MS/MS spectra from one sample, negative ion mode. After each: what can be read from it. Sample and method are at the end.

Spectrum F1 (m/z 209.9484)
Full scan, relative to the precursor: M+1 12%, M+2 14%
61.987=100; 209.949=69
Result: Reads as inorganic or metal-containing ion. This scan alone may not settle the call. Estimated probability 0.78. RT 6.1 min. CE 40.

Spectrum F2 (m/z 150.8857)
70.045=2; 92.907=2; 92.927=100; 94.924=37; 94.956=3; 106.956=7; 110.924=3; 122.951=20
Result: Reads as inorganic or metal-containing ion. Estimated probability 0.80. RT 6.1 min. CE 40.

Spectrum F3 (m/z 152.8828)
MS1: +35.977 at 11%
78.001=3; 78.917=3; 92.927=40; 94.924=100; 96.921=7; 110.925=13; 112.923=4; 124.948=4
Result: Reads as inorganic or metal-containing ion. Estimated probability 0.80. RT 6.1 min. CE 40.

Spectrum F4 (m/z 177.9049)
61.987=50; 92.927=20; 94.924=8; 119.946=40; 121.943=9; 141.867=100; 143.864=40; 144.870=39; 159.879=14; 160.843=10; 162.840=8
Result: Reads as inorganic or metal-containing ion. Estimated probability 0.80. RT 6.1 min. CE 40.

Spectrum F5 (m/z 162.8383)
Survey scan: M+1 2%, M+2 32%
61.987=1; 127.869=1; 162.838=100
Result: Reads as inorganic or metal-containing ion. This scan alone may not settle the call. Estimated probability 0.78. RT 6.1 min. CE 40.

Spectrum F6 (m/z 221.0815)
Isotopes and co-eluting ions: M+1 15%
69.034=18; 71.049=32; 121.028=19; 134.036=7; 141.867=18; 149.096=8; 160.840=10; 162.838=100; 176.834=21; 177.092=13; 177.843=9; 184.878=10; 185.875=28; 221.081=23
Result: The ion is C12H13O4-. Much of the strong signal is not assigned to this ion. RT 6.1 min. CE 40.

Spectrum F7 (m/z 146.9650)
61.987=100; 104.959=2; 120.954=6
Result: Reads as inorganic or metal-containing ion. Estimated probability 0.65. RT 6.1 min. CE 40.

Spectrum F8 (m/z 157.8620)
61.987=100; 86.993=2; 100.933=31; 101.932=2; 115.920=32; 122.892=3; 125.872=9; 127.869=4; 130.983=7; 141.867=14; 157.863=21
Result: Reads as inorganic or metal-containing ion. Estimated probability 0.80. The spectrum may be mixed. RT 6.1 min. CE 40.

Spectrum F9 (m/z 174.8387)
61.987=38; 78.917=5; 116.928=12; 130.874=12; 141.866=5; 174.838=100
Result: Reads as inorganic or metal-containing ion. Estimated probability 0.80. RT 6.1 min. CE 40.

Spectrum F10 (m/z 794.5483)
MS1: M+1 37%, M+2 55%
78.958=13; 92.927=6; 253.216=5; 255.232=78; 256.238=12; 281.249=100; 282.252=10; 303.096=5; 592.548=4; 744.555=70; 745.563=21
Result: Ion formula probably C42H82ClNO8P-. RT 6.1 min. CE 40.

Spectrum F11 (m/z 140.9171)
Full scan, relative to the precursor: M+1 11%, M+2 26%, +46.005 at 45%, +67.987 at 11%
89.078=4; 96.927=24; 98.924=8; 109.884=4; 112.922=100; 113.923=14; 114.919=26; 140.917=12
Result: Reads as inorganic or metal-containing ion. Estimated probability 0.80. RT 6.1 min. CE 40.

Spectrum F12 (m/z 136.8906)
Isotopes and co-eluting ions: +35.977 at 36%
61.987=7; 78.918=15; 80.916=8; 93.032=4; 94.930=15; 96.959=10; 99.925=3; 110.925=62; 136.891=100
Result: Reads as inorganic or metal-containing ion. Estimated probability 0.80. RT 6.1 min. CE 40.

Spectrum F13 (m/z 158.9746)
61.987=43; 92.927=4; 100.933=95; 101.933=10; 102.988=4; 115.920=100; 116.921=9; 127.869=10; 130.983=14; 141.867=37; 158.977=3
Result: Reads as inorganic or metal-containing ion. Estimated probability 0.80. The spectrum may be mixed. RT 6.1 min. CE 40.

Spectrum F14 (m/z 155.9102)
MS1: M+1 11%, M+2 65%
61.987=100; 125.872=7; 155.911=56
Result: Reads as inorganic or metal-containing ion. Estimated probability 0.80. RT 6.1 min. CE 40.

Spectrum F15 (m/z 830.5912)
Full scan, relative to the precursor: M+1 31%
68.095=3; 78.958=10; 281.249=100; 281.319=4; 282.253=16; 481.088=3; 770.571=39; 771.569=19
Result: Likely formula C44H84NO8P ([M+HCOO]-, ion C45H85NO10P-). RT 6.1 min. CE 40.

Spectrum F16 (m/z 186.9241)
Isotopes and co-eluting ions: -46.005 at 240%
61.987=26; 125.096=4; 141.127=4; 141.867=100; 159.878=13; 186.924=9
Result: Reads as inorganic or metal-containing ion. Estimated probability 0.80. RT 6.1 min. CE 40.

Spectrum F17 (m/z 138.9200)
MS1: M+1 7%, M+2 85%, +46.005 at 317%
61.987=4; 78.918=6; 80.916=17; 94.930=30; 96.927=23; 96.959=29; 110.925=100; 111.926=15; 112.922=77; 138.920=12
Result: Reads as inorganic or metal-containing ion. Estimated probability 0.80. RT 6.1 min. CE 40.

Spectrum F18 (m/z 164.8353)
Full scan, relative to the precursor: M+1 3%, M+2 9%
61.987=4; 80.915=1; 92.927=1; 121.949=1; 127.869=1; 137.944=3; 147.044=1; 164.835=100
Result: Reads as inorganic or metal-containing ion. Estimated probability 0.80. RT 6.1 min. CE 40.

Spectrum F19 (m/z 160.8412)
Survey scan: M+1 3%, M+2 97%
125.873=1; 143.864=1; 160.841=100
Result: Reads as inorganic or metal-containing ion. This scan alone may not settle the call. Estimated probability 0.78. RT 6.1 min. CE 40.

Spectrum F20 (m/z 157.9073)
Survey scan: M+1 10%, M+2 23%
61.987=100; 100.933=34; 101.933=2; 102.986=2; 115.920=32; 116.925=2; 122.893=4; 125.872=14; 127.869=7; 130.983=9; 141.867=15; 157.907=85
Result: Reads as inorganic or metal-containing ion. Estimated probability 0.80. RT 6.1 min. CE 40.

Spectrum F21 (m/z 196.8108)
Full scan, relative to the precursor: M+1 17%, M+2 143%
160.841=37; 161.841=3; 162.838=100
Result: Reads as inorganic or metal-containing ion. Estimated probability 0.80. RT 6.1 min. CE 40.

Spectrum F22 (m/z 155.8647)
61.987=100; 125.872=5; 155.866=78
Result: Reads as inorganic or metal-containing ion. Estimated probability 0.80. The spectrum may be mixed. RT 6.1 min. CE 40.

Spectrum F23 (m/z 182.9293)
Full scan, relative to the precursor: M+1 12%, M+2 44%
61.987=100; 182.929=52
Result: Reads as inorganic or metal-containing ion. This scan alone may not settle the call. Estimated probability 0.77. RT 6.1 min. CE 40.

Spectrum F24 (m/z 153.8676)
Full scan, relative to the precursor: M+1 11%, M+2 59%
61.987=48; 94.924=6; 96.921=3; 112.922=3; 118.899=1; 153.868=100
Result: Reads as inorganic or metal-containing ion. This scan alone may not settle the call. Estimated probability 0.78. RT 6.1 min. CE 40.

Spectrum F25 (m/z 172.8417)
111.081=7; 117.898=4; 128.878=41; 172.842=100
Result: Reads as inorganic or metal-containing ion. This scan alone may not settle the call. Estimated probability 0.78. RT 6.1 min. CE 40.

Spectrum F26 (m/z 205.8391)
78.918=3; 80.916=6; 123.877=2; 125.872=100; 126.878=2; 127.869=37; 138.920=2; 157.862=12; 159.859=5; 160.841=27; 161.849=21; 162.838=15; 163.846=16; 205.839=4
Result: Reads as inorganic or metal-containing ion. Estimated probability 0.80. RT 6.1 min. CE 40.

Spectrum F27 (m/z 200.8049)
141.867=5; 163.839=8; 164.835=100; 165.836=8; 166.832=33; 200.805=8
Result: Reads as inorganic or metal-containing ion. Estimated probability 0.80. RT 6.1 min. CE 40.

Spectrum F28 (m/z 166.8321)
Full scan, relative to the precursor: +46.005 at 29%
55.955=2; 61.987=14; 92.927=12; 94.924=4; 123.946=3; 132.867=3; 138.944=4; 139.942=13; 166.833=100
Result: Reads as inorganic or metal-containing ion. Estimated probability 0.80. RT 6.1 min. CE 40.

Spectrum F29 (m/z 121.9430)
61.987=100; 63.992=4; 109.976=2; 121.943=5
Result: Reads as inorganic or metal-containing ion. Estimated probability 0.65. RT 6.1 min. CE 40.

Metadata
Organism: Homo sapiens
MS platform: Thermo Q Exactive HF-X Orbitrap
Preparation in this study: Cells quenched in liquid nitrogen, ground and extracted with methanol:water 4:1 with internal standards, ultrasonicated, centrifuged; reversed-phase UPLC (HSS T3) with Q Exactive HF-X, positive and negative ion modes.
Sample metadata: material: gastric cancer cells; genotype: non-targeting control shRNA; strain: SNU-668 Erastin-resistant; method: negative ion mode; treatment: Control
Title: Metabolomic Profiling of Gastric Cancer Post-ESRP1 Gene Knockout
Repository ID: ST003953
